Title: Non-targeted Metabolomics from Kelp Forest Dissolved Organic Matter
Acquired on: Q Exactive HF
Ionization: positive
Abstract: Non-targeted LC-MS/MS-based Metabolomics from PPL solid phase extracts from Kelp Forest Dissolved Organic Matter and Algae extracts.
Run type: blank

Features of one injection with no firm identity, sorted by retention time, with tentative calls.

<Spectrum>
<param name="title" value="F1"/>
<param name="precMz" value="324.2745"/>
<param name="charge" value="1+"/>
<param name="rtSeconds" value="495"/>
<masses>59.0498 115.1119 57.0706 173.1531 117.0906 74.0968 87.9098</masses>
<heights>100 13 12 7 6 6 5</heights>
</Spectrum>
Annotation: Ion C16H38NO5+, likely [M+NH4]+ of C16H34O5; structure open. Likely class: Organooxygen compounds. Estimated probability 0.96.
Assigned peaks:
- 57.0706 = C4H9+
- 59.0498 = C3H7O+
- 115.1119 = C7H15O+
- 117.0906 = C6H13O2+
- 173.1531 = C10H21O2+
Ranked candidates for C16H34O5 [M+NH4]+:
- CCCCOCC(C)OCC(C)OCC(C)OCC(C)O, p=0.30
- 3-[3-[3-(3-butoxypropoxy)propoxy]propoxy]propan-1-ol, CCCCOCCCOCCCOCCCOCCCO, p=0.21
- 2-[2-[2-(2-butoxypropoxy)propoxy]propoxy]propan-1-ol, CCCCOC(C)COC(C)COC(C)COC(C)CO, p=0.07
- not listed, p=0.42

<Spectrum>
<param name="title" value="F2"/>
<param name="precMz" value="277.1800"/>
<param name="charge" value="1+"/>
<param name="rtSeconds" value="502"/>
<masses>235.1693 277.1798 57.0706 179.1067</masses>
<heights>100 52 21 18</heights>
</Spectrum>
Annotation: Tentatively (2,6-ditert-butyl-4-formylphenyl) acetate, CC(=O)Oc1c(C(C)(C)C)cc(C=O)cc1C(C)(C)C or a related isomer (C17H24O3, [M+H]+). Estimated probability 0.51.
Assigned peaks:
- 57.0706 = C4H9+
- 179.1067 = C11H15O2+ loss of C6H10O
- 235.1693 = C15H23O2+ loss of C2H2O
- 277.1798 = C17H25O3+ (precursor)
Ranked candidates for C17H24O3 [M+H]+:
- (2,6-ditert-butyl-4-formylphenyl) acetate, CC(=O)Oc1c(C(C)(C)C)cc(C=O)cc1C(C)(C)C, p=0.21
- (2,4-ditert-butyl-6-formylphenyl) acetate, CC(=O)Oc1c(C=O)cc(C(C)(C)C)cc1C(C)(C)C, p=0.05
- (3,6-ditert-butyl-2-formylphenyl) acetate, CC(=O)Oc1c(C(C)(C)C)ccc(C(C)(C)C)c1C=O, p=0.03
- CC(=O)OC=C1C=C(C(C)(C)C)C(=O)C(C(C)(C)C)=C1, p=0.03
- not listed, p=0.68

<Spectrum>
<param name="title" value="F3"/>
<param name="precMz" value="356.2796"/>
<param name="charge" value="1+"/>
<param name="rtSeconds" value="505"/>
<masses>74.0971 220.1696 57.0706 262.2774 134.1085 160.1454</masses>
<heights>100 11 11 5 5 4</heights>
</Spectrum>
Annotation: Ion formula probably C20H38NO4+. Estimated probability 0.74.
Assigned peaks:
- 57.0706 = C4H9+

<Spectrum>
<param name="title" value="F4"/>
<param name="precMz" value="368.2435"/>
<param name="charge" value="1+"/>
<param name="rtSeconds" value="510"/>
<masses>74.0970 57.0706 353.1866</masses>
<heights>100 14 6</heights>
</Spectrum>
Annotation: Ion formula probably C20H34NO5+. Estimated probability 0.77.
Assigned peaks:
- 57.0706 = C4H9+
- 74.0970 = C4H12N+

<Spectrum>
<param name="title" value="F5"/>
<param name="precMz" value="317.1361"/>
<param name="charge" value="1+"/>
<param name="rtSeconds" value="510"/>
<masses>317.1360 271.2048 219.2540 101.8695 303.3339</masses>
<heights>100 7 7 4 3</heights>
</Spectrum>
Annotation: Ion formula probably C16H22NaO5+. This ion alone may not settle the call.

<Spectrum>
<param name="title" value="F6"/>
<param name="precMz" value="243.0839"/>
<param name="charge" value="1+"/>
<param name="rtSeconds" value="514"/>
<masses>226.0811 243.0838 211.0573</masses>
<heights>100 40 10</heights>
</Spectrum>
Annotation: Ion C15H15OS+, likely [M+H]+ of C15H14OS; structure open. Estimated probability 0.88.
Assigned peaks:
- 211.0573 = C14H11S+ loss of CH4O
- 226.0811 = C15H14S+•
- 243.0838 = C15H15OS+ (precursor)
Ranked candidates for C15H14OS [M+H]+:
- 9,9-dimethylthioxanthene 10-oxide, CC1(C)c2ccccc2S(=O)c2ccccc21, p=0.10
- 2,7-dimethyl-9H-thioxanthene 10-oxide, Cc1ccc2c(c1)Cc1cc(C)ccc1S2=O, p=0.07
- 2-ethyl-8-methyldibenzothiophene 5-oxide, CCc1ccc2c(c1)-c1cc(C)ccc1S2=O, p=0.04
- 1,2-dimethyl-9H-thioxanthene 10-oxide, Cc1ccc2c(c1C)Cc1ccccc1S2=O, p=0.04
- not listed, p=0.75

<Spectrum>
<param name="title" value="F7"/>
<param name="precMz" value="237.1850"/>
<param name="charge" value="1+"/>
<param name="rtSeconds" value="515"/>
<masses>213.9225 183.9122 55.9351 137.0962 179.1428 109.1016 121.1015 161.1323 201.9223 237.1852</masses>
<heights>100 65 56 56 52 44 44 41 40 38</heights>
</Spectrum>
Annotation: Ion C15H25O2+, likely [M+H]+ of C15H24O2; structure open. Estimated probability 0.85.
Assigned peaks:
- 109.1016 = C8H13+
- 121.1015 = C9H13+
- 137.0962 = C9H13O+
- 161.1323 = C12H17+ loss of C3H8O2
- 179.1428 = C12H19O+ loss of C3H6O
- 237.1852 = C15H25O2+ (precursor)
Ranked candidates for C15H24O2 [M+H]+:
- Isoacoron, CC1CCC2(CC1=O)C(C)CC(=O)C2C(C)C, p=0.16
- not listed, p=0.84

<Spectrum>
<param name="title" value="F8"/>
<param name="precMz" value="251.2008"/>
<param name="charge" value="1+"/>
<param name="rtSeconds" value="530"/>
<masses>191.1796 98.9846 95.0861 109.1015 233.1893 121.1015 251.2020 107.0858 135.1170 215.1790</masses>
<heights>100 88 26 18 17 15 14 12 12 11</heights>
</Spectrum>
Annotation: Tentatively Sclareolide, CC1(C)CCCC2(C)C1CCC1(C)OC(=O)CC12 (C16H26O2, [M+H]+). Likely class: Naphthofurans. Estimated probability 0.64.
Assigned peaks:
- 95.0861 = C7H11+
- 107.0858 = C8H11+
- 109.1015 = C8H13+
- 121.1015 = C9H13+
- 135.1170 = C10H15+
- 191.1796 = C14H23+ loss of C2H4O2
- 215.1790 = C16H23+ loss of 2 H2O
- 251.2020 = C16H27O2+ (precursor)
Ranked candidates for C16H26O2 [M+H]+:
- Sclareolide, CC1(C)CCCC2(C)C1CCC1(C)OC(=O)CC12, p=0.64
- CC1CCC2C(C)(C)CCCC23OC(=O)CC13C, p=0.07
- CC1CC2C(C)(C)CCCC2(C)C2CC(=O)OC12, p=0.06
- CC1CCC2C(C)(C)CCCC23CC(=O)OC13C, p=0.05
- CC1CCCC2(C)C1CCC(C)C21CCC(=O)O1, p=0.03
- not listed, p=0.15

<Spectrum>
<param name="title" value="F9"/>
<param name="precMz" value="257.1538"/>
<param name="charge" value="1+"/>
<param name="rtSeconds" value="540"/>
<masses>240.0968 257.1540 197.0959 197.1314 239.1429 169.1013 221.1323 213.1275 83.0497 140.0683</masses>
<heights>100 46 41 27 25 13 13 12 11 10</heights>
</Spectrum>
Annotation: Ion formula probably C17H21O2+.

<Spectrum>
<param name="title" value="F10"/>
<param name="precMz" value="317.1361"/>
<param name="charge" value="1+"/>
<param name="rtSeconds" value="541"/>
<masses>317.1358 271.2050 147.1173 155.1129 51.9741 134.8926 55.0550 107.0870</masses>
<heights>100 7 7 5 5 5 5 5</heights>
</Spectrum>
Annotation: Ion formula probably C16H22NaO5+. This ion alone may not settle the call.

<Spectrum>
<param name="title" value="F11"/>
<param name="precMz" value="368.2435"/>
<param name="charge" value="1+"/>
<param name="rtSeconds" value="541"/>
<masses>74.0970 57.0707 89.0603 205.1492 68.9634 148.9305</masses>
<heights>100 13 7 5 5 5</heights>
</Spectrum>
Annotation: Ion formula probably C20H34NO5+. Estimated probability 0.85.
Assigned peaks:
- 57.0707 = C4H9+
- 74.0970 = C4H12N+

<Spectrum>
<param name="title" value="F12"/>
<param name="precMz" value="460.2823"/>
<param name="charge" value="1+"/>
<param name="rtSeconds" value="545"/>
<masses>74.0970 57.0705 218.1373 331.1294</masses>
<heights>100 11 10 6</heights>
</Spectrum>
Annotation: By mass alone: 74.0970 C4H12N+, 57.0705 C4H9+. Formula: undetermined. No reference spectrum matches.

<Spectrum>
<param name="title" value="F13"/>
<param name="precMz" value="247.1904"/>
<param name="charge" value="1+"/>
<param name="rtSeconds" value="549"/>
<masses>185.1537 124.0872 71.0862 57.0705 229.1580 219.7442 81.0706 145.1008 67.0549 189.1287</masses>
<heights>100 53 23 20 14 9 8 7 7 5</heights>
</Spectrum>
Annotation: Ion C13H27O4+, likely [M+H]+ of C13H26O4; structure open. Estimated probability 0.83.
Assigned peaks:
- 57.0705 = C4H9+
- 67.0549 = C5H7+
- 71.0862 = C5H11+
- 81.0706 = C6H9+
- 145.1008 = C11H13+
- 185.1537 = C11H21O2+ loss of C2H6O2
Ranked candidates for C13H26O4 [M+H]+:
- 2-(2-hydroxyethoxy)ethyl nonanoate, CCCCCCCCC(=O)OCCOCCO, p=0.19
- 2-(2-hydroxyethoxy)ethyl 7-methyloctanoate, CC(C)CCCCCC(=O)OCCOCCO (in silico), p=0.06
- not listed, p=0.75

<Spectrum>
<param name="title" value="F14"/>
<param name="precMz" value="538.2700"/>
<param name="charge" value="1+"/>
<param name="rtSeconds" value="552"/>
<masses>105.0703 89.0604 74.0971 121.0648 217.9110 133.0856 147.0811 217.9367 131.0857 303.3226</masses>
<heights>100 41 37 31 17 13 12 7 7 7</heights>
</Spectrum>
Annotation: By mass alone: 131.0857 C10H11+, 121.0648 C8H9O+, 105.0703 C8H9+, 89.0604 C4H9O2+, 74.0971 C4H12N+. Commonly read as 89.0604 (polyethylene glycol unit), though other structures fit. Formula: undetermined. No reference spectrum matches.

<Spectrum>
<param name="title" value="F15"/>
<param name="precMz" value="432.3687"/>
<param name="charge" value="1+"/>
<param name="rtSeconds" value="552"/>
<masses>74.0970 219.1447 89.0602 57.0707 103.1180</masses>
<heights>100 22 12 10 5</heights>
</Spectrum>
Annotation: Ion formula probably C24H50NO5+. Estimated probability 0.71.
Assigned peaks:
- 57.0707 = C4H9+
- 74.0970 = C4H12N+

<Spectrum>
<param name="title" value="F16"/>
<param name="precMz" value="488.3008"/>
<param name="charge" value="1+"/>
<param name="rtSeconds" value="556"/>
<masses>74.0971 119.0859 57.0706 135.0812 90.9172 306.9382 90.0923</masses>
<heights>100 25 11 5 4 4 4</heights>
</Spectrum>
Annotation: Tentative formulas, best first: C28H42NO6+ 0.68. Under C28H42NO6+: fragments: 135.0812 C9H11O+, 119.0859 C9H11+, 57.0706 C4H9+. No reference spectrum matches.

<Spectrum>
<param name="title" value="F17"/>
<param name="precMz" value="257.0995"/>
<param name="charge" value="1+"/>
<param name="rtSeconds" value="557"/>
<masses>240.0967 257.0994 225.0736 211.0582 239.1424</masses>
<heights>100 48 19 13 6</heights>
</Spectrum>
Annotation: Ion C16H17OS+, likely [M+H]+ of C16H16OS; structure open. Estimated probability 0.89.
Assigned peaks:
- 211.0582 = C14H11S+ loss of C2H6O
- 225.0736 = C15H13S+ loss of CH4O
- 240.0967 = C16H16S+•
- 257.0994 = C16H17OS+ (precursor)
Ranked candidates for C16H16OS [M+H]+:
- 3-ethyl-8-methyl-6H-benzo[c]thiochromene 5-oxide, CCc1ccc2c(c1)S(=O)Cc1cc(C)ccc1-2, p=0.04
- 2,9,9-trimethylthioxanthene 10-oxide, Cc1ccc2c(c1)C(C)(C)c1ccccc1S2=O, p=0.03
- CCc1ccc2c(c1)S(=O)c1cc(CC)ccc1-2 (in silico), p=0.03
- not listed, p=0.90

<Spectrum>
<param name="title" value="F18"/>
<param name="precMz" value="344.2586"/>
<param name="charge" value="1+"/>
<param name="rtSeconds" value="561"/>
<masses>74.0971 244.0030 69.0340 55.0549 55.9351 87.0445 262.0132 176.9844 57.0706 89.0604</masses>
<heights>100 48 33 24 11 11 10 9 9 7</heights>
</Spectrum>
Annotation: Ion formula probably C22H34NO2+. Estimated probability 0.85.
Assigned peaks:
- 55.0549 = C4H7+
- 57.0706 = C4H9+
- 69.0340 = C4H5O+
- 74.0971 = C4H12N+
- 87.0445 = C4H7O2+

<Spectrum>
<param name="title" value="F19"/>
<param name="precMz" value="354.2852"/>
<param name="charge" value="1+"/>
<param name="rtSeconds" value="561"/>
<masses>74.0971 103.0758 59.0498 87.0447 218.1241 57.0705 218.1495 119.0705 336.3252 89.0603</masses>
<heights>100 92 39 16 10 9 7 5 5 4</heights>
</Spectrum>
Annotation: By mass alone: 119.0705 C5H11O3+, 103.0758 C5H11O2+, 87.0447 C4H7O2+, 74.0971 C4H12N+, 57.0705 C4H9+. Formula: undetermined. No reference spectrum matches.

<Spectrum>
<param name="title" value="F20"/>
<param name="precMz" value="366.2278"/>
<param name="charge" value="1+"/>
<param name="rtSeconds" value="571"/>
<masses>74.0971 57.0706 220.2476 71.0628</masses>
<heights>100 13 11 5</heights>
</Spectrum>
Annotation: Ion formula probably C20H32NO5+. Estimated probability 0.89.
Assigned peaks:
- 57.0706 = C4H9+
- 74.0971 = C4H12N+

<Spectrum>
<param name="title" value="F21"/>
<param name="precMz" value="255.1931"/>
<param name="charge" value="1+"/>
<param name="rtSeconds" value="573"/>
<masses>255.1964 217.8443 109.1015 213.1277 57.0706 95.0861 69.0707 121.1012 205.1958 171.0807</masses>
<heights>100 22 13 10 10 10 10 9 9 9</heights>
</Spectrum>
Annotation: Formula: undetermined. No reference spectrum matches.

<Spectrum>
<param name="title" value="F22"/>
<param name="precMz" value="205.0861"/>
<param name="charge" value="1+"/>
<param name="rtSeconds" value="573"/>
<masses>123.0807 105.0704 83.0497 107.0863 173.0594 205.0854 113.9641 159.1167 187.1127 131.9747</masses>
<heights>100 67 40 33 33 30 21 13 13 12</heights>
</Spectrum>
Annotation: Likely Vanillin isobutyrate, COc1cc(C=O)ccc1OC(=O)C(C)C (C12H14O4, [M+H-H2O]+). Likely class: Phenol esters. Estimated probability 0.83.
Assigned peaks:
- 83.0497 = C5H7O+
- 105.0704 = C8H9+
- 107.0863 = C8H11+ loss of C4H2O3
- 123.0807 = C8H11O+ loss of C4H2O2
- 173.0594 = C11H9O2+ loss of CH4O
- 205.0854 = C12H13O3+ (precursor)
Ranked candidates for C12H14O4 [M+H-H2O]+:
- Vanillin isobutyrate, COc1cc(C=O)ccc1OC(=O)C(C)C, p=0.83
- not listed, p=0.17

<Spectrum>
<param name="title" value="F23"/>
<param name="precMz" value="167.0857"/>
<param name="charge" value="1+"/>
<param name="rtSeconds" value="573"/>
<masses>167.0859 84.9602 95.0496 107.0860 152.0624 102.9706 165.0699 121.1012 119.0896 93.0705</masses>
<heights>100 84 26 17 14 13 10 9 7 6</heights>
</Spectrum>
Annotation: Ion formula probably C13H11+. Possibly formed in the source.

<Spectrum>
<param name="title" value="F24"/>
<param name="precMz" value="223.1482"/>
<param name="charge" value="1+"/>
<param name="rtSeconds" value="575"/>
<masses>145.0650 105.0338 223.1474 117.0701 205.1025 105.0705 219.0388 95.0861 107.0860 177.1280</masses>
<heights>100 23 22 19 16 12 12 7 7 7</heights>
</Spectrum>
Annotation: By mass alone: 117.0701 C9H9+, 105.0705 C8H9+, 95.0861 C7H11+. Formula: undetermined. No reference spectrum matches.

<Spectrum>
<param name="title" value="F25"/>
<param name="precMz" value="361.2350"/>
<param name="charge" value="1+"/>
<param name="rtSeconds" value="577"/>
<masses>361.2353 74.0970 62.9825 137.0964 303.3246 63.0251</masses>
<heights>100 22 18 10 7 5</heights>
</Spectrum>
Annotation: By mass alone: 137.0964 C9H13O+, 74.0970 C4H12N+. Formula: undetermined. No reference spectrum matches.

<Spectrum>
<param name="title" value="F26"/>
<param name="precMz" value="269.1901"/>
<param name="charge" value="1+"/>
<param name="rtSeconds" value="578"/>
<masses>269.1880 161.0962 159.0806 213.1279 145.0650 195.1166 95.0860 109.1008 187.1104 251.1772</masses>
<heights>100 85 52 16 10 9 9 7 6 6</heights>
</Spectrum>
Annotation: Mass differences fit C4H8 to 213.1279. Tentative formulas, best first: C19H25O+ 0.94. Under C19H25O+: fragment formulas: 213.1279 C15H17O+, 195.1166 C15H15+, 161.0962 C11H13O+, 159.0806 C11H11O+, 145.0650 C10H9O+, 109.1008 C8H13+, 95.0860 C7H11+. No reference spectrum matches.

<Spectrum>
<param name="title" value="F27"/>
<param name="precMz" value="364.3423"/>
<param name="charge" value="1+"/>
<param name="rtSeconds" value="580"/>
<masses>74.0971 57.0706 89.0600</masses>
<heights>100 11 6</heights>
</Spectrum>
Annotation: By mass alone: 89.0600 C4H9O2+, 74.0971 C4H12N+. Formula: undetermined. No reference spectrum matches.

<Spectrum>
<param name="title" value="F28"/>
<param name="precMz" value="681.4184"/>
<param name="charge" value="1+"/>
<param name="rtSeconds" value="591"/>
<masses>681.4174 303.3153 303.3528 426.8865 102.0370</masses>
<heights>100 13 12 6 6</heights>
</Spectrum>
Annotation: Composition C32H66KO12+; not identified further. This ion alone may not settle the call.

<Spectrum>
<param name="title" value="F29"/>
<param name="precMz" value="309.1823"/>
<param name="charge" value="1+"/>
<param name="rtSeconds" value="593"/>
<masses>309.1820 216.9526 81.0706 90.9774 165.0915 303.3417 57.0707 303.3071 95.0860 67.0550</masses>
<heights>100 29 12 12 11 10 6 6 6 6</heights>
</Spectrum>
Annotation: Composition C19H26NaO2+; not identified further. This ion alone may not settle the call.

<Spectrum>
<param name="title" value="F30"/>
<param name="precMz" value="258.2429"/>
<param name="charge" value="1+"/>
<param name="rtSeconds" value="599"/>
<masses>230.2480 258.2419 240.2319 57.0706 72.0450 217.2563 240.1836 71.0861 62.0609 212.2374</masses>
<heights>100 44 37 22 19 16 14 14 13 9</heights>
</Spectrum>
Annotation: Ion C15H32NO2+, likely [M+H]+ of C15H31NO2; structure open. Estimated probability 0.90.
Assigned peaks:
- 57.0706 = C4H9+
- 62.0609 = C2H8NO+
- 71.0861 = C5H11+
- 72.0450 = C3H6NO+
- 212.2374 = C14H30N+ loss of CH2O2
- 230.2480 = C14H32NO+ loss of CO
- 240.2319 = C15H30NO+ loss of H2O
- 258.2419 = C15H32NO2+ (precursor)
Ranked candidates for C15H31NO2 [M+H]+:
- CCCCCCCCCCCCN(C=O)CCO (in silico), p=0.20
- not listed, p=0.80

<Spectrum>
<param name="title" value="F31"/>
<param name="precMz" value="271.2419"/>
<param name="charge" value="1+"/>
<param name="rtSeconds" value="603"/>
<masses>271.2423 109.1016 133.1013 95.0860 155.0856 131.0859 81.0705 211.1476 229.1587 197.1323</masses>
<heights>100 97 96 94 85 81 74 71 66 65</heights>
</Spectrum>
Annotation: Tentative formulas, best first: C20H31+ 0.54. Under C20H31+: peaks explained: 133.1013 C10H13+, 131.0859 C10H11+, 109.1016 C8H13+, 95.0860 C7H11+, 81.0705 C6H9+. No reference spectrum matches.

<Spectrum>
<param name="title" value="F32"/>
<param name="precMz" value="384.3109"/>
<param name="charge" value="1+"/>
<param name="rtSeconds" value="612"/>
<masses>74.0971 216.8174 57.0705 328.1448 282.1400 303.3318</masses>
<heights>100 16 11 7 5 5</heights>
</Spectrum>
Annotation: Tentative formulas, best first: C22H42NO4+ 0.64. If right, neutral C22H41NO4, [M+H]+. Under C22H42NO4+: fragments: 74.0971 C4H12N+, 57.0705 C4H9+. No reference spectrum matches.

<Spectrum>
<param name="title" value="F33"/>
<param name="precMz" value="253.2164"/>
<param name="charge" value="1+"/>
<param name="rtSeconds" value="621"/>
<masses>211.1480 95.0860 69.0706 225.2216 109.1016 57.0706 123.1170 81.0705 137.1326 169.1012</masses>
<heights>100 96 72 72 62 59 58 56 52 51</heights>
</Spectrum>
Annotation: Composition C16H29O2+; not identified further. Likely class: Fatty Acyls. Estimated probability 1.00.
Assigned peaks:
- 57.0706 = C4H9+
- 69.0706 = C5H9+
- 81.0705 = C6H9+
- 95.0860 = C7H11+
- 109.1016 = C8H13+
- 123.1170 = C9H15+
- 137.1326 = C10H17+
- 225.2216 = C15H29O+ loss of CO

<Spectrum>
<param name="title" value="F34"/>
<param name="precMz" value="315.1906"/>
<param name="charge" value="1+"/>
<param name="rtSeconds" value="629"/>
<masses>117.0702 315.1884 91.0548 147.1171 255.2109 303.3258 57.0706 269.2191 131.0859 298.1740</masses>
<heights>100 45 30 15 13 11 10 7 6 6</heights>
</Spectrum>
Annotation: By mass alone: 147.1171 C11H15+, 131.0859 C10H11+, 117.0702 C9H9+, 91.0548 C7H7+. Commonly read as 91.0548 (benzyl or tropylium), though other structures fit. Formula: undetermined. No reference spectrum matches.
